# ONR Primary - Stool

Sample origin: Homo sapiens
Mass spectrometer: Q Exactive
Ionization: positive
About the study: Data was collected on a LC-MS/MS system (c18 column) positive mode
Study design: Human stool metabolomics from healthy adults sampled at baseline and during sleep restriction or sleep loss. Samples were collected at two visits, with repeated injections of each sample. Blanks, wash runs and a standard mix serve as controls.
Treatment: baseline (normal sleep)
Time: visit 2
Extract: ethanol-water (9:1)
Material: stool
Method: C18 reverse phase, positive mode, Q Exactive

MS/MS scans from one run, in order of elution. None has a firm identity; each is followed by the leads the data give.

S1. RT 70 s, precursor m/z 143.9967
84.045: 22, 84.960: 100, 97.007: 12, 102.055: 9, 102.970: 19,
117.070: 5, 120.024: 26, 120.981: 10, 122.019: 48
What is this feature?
Likely inorganic or metal-containing ion. This scan alone may not settle the call. Confidence 0.78.

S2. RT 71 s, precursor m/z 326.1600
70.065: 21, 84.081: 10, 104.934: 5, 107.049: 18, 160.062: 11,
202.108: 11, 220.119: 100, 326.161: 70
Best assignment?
By mass alone: 160.062 C7H6N5+, 107.049 C7H7O+, 84.081 C5H10N+, 70.065 C4H8N+. Often a marker: 70.065 (proline immonium); isomers are possible. Formula candidates: C17H28NOS2+ 0.47; C17H20N5O2+ 0.14.

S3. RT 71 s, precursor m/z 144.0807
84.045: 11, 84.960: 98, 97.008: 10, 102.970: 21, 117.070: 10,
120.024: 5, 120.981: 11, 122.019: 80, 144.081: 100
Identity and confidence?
Ion formula probably C10H10N+. This spectrum alone may not be enough to confirm it. Some main peaks are unassigned, so the spectrum may be mixed.

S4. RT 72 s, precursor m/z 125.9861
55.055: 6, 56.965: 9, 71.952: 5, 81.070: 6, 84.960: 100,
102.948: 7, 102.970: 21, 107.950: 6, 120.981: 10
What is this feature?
Reads as calcium adduct ion (CaC3H4NO2+). Confidence 0.65.

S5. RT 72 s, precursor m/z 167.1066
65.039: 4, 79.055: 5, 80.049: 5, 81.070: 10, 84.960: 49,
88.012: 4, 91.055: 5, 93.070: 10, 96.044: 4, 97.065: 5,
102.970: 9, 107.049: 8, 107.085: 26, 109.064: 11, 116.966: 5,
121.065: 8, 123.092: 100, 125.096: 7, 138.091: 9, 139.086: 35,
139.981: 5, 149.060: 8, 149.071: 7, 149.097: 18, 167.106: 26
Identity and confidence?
Ion C10H15O2+, likely [M+H]+ of C10H14O2; structure open.

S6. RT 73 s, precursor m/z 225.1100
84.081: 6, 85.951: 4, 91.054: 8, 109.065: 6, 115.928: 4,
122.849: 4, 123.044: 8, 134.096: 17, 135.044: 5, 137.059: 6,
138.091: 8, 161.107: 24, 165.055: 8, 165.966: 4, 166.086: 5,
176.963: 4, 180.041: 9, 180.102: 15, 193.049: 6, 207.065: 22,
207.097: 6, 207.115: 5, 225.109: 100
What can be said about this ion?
By mass alone: 161.107 C10H13N2+, 134.096 C9H12N+, 123.044 C7H7O2+, 109.065 C7H9O+, 84.081 C5H10N+. Often a marker: 84.081 (lysine or pipecolate immonium); isomers are possible.

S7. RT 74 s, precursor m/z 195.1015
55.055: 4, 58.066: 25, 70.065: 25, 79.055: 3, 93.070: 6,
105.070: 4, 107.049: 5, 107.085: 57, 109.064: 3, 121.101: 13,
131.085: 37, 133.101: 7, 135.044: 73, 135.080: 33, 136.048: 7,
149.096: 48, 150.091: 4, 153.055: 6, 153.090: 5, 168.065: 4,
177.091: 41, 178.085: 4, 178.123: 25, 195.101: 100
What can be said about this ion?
Neutral losses: H2O to 177.091, CH2O2 to 149.096, C2H4O2 to 135.080, CH2O2 + H2O to 131.085. By mass alone: 153.055 C8H9O3+, 149.096 C10H13O+, 135.080 C9H11O+, 133.101 C10H13+, 131.085 C10H11+, 121.101 C9H13+, 107.085 C8H11+, 107.049 C7H7O+, 105.070 C8H9+, 93.070 C7H9+, 70.065 C4H8N+, 58.066 C3H8N+, 55.055 C4H7+. Often a marker: 70.065 (proline immonium); isomers are possible.

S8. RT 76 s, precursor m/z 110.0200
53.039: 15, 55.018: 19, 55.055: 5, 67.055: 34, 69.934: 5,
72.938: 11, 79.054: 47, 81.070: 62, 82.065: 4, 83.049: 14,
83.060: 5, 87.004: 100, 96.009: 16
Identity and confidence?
By mass alone: 55.018 C3H3O+.

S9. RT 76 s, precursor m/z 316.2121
84.081: 9 "C5H10N+", 85.065: 8 "C5H9O+", 159.065: 20 "C7H11O4+ (C9H19NO lost)", 176.092: 23 "C7H14NO4+ (C9H16O lost)", 216.123: 100 "C10H18NO4+ (C6H12O lost)",
316.211: 95 "precursor"
What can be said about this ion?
Tentatively COC(=O)CCC(=O)OCCN1C(C)(C)CC(O)CC1(C)C (C16H29NO5, [M+H]+). Confidence 0.64.
Structure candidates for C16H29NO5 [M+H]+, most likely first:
COC(=O)CCC(=O)OCCN1C(C)(C)CC(O)CC1(C)C 64%
C=C(CC(=O)OC)OOCCN1C(C)(C)CC(O)CC1(C)C 6%
COC(=O)CCC(=O)OCCN1C(C)(C)CCC(O)C1(C)C 3%
none of these 27%

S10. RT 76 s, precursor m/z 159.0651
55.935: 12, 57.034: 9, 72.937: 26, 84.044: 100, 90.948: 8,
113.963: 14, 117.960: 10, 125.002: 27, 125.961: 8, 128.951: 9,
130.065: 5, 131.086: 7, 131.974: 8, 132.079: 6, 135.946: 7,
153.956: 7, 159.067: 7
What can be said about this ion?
Ion formula probably C7H11O4+. Some main peaks are unassigned, so the spectrum may be mixed.

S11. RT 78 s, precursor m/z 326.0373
68.068: 4, 70.065: 4 "C4H8N+", 107.049: 11 "C7H7O+", 160.061: 4 "C7H6N5+ (C4H6O3S2 lost)", 160.871: 3,
220.120: 48, 232.029: 14 "C9H6N5OS+ (C2H6O2S lost)", 233.037: 47, 234.044: 4 "C9H8N5OS+ (C2H4O2S lost)", 246.044: 17 "C10H8N5OS+ (CH4O2S lost)",
260.022: 25, 261.032: 42 "C10H7N5O2S+•", 263.718: 3, 279.024: 5, 279.995: 6 "C9H6N5O2S2+ (C2H6O lost)",
295.019: 6, 308.026: 68 "C11H10N5O2S2+ (H2O lost)", 326.038: 100 "precursor"
What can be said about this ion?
[M+H]+ of C11H11N5O3S2, probably Urothion, CSc1c(C(O)CO)sc2nc3nc(N)[nH]c(=O)c3nc12. Class: Pteridines and derivatives. Confidence 0.74.
Structure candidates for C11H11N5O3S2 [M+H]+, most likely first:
Urothion, CSc1c(C(O)CO)sc2nc3nc(N)[nH]c(=O)c3nc12 74%
none of these 26%

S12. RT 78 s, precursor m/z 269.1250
95.060: 36 "C5H7N2+ (C9H11NaO2 lost)", 110.072: 5, 112.087: 7, 120.065: 7, 182.057: 75 "C10H9NNaO+ (C4H9NO lost)",
183.060: 6, 210.053: 100 "C11H9NNaO2+ (C3H9N lost)", 211.056: 7, 217.958: 4
What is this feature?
[M+Na]+ of C14H18N2O2, probably Hypaphorine, C[N+](C)(C)C(Cc1c[nH]c2ccccc12)C(=O)O. This scan alone may not settle the call. Confidence 0.73.
Structure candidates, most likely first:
Hypaphorine, C[N+](C)(C)C(Cc1c[nH]c2ccccc12)C(=O)O as [M+Na]+ 73%
3-(1H-indol-3-yl)-2-(propylamino)propanoic acid, CCCNC(Cc1c[nH]c2ccccc12)C(=O)O as [M+Na]+ 5%
none of these 22%

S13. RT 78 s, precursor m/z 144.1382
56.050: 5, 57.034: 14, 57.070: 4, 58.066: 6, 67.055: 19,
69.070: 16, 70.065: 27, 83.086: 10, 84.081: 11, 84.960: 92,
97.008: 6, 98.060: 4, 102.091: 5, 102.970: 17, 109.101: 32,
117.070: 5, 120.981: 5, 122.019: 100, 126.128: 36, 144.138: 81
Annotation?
Ion C8H18NO+, likely [M+H]+ of C8H17NO; structure open.

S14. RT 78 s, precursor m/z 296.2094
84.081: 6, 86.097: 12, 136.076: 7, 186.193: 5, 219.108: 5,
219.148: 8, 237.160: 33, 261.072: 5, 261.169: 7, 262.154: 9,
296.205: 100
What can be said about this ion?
By mass alone: 86.097 C5H12N+, 84.081 C5H10N+. Often a marker: 86.097 (leucine or isoleucine immonium), 84.081 (lysine or pipecolate immonium); isomers are possible.

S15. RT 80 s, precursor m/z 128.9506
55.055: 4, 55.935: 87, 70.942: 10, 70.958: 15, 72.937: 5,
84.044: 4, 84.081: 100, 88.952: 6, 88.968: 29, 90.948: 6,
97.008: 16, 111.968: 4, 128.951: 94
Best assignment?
Likely inorganic or metal-containing ion. Confidence 0.80.
